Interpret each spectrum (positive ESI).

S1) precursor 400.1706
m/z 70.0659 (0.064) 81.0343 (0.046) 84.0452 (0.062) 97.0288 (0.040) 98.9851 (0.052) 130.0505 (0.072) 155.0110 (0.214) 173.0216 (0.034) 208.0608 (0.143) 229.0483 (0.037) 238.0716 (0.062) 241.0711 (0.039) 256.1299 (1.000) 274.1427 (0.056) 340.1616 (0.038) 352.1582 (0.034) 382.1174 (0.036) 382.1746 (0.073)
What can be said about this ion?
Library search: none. No confident formula. Low-mass fragments fit 130.0505 C5H8NO3+, 84.0452 C4H6NO+, 70.0659 C4H8N+. tR 177 s.

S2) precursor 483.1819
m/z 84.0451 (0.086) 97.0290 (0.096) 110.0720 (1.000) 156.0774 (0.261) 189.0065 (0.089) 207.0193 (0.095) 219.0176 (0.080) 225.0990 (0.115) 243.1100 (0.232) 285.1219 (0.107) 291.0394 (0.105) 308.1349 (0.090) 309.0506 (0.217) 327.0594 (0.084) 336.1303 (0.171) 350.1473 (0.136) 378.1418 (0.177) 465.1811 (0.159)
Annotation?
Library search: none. No confident formula. Low-mass fragments fit 156.0774 C6H10N3O2+, 110.0720 C5H8N3+, 97.0290 C5H5O2+, 84.0451 C4H6NO+. tR 178 s.

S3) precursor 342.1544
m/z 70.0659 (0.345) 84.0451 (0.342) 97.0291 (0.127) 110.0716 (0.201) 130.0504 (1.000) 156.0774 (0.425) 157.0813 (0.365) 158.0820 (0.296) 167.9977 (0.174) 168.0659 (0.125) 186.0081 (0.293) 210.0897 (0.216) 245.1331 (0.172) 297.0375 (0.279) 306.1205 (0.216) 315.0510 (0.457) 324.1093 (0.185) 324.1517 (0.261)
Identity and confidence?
Tentative composition C16H24NO7+. tR 177 s.

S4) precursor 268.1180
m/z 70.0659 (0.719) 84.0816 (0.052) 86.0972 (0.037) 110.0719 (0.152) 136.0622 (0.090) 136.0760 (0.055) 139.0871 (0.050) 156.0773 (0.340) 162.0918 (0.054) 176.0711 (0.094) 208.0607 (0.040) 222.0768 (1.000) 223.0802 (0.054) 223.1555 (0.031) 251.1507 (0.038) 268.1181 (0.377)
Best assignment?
Tentative composition C13H18NO5+. Estimated probability 0.62. tR 178 s.

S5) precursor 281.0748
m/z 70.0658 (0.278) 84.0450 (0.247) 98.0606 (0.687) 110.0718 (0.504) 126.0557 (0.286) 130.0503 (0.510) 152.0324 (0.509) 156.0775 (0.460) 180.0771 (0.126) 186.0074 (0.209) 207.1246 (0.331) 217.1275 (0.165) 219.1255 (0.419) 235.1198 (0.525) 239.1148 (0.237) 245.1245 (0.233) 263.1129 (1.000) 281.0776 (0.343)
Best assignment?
Tentative composition C10H14N2NaO6+. tR 178 s.

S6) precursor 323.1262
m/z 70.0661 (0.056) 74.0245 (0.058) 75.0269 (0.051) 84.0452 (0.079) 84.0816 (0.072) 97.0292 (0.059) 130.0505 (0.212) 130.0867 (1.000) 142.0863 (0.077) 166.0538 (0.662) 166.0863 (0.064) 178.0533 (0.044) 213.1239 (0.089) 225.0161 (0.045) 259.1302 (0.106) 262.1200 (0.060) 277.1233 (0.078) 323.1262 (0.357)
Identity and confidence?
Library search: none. Candidate ion formulas, none certain: C12H23N2O6S+ 0.43. Low-mass fragments fit 130.0867 C6H12NO2+, 130.0505 C5H8NO3+, 97.0292 C5H5O2+, 84.0816 C5H10N+, 84.0452 C4H6NO+. tR 178 s.

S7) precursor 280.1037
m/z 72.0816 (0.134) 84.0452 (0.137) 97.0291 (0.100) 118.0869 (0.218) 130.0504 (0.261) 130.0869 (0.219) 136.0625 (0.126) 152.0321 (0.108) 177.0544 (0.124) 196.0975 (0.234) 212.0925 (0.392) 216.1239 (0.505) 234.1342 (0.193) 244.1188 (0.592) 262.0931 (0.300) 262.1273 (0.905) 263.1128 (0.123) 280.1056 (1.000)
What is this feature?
Tentative composition C10H18NO8+. Another ion of the same compound would help confirm this. tR 178 s.

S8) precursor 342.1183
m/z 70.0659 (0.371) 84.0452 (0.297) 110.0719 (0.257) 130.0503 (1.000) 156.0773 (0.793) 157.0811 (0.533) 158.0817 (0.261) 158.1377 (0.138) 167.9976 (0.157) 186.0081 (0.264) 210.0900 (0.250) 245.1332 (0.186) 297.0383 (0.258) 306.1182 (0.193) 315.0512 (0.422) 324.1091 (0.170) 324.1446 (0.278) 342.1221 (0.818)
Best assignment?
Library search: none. No confident formula. Neutral losses: H2O to 324.1091. Low-mass fragments fit 156.0773 C6H10N3O2+, 130.0503 C5H8NO3+, 110.0719 C5H8N3+, 84.0452 C4H6NO+, 70.0659 C4H8N+. tR 177 s.

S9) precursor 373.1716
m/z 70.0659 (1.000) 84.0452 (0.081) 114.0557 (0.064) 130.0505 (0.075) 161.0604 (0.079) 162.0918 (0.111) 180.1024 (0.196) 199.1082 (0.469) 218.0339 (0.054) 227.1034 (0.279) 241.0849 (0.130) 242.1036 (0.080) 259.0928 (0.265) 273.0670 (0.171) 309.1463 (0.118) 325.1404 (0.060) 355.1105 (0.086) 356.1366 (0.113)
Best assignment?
Tentative composition C15H25N4O7+. Estimated probability 0.58. tR 176 s.
Ranked candidates for C15H24N4O7 [M+H]+: Pro-Glu-Gln, NC(=O)CCC(NC(=O)C(CCC(=O)O)NC(=O)C1CCCN1)C(=O)O 0.10; Glu-Pro-Gln, NC(=O)CCC(NC(=O)C1CCCN1C(=O)C(N)CCC(=O)O)C(=O)O 0.04; none of these 0.86

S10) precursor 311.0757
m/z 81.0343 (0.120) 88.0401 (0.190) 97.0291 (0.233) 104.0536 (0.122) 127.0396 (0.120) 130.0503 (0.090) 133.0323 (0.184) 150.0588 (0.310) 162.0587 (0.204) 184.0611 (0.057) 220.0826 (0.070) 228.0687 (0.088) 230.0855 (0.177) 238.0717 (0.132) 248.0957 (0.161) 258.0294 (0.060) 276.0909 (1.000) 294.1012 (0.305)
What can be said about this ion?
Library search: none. No confident formula. Low-mass fragments fit 130.0503 C5H8NO3+, 127.0396 C6H7O3+, 97.0291 C5H5O2+, 88.0401 C3H6NO2+, 81.0343 C5H5O+. tR 176 s.

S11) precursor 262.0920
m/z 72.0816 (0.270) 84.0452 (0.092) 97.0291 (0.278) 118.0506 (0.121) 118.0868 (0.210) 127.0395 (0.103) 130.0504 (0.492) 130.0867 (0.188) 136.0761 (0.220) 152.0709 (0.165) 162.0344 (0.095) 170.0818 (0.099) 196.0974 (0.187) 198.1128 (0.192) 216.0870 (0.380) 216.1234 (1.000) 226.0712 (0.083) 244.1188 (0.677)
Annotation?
Ion formula C10H16NO7+; adduct and structure open. Estimated probability 1.00. tR 177 s.

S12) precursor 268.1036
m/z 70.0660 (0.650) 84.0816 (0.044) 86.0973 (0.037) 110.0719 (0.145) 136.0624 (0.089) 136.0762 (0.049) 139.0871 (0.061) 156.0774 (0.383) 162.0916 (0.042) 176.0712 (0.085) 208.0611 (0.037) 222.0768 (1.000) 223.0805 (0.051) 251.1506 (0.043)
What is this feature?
C10H14N5O4+; most likely C10H13N5O4 as [M+H]+. No structure assigned. Estimated probability 0.78. tR 177 s.

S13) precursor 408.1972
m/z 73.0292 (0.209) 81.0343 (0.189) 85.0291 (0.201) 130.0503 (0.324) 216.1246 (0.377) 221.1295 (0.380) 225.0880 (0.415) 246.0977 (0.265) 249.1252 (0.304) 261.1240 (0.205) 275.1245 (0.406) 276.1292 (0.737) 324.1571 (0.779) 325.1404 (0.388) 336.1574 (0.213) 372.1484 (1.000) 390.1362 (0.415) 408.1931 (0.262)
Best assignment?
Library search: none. No confident formula. Low-mass fragments fit 130.0503 C5H8NO3+, 85.0291 C4H5O2+, 81.0343 C5H5O+, 73.0292 C3H5O2+. tR 178 s.

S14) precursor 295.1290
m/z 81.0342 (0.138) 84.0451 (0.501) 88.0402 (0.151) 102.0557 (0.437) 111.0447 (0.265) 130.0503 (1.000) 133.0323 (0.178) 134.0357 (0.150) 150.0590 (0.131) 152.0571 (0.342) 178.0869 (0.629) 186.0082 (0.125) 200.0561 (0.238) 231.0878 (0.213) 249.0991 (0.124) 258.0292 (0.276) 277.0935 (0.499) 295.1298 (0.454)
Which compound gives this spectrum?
Tentative composition C14H19N2O5+. Estimated probability 0.56. tR 177 s.

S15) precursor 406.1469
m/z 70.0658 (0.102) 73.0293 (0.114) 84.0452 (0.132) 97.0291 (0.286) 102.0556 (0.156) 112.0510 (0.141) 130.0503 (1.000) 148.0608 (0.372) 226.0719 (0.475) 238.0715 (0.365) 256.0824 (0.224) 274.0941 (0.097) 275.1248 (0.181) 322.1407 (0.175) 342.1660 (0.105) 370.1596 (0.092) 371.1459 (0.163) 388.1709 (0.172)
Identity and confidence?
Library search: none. Candidate ion formulas, none certain: C16H20N7O6+ 0.48; C15H24N3O10+ 0.17. Low-mass fragments fit 130.0503 C5H8NO3+, 112.0510 C4H6N3O+, 102.0556 C4H8NO2+, 97.0291 C5H5O2+, 84.0452 C4H6NO+. tR 176 s.

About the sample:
Source given for the study: cereal vinegar sediment (food)
Instrument: Q Exactive HF-X
Study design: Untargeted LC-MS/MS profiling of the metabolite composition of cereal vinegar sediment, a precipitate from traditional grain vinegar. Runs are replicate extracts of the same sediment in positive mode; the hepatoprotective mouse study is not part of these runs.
Material: cereal vinegar sediment
Extract: 80% methanol
Method: positive mode, HSS T3, Q Exactive HF-X
Data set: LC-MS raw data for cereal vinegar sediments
Tags: cereal vinegar sediment, LC-MS
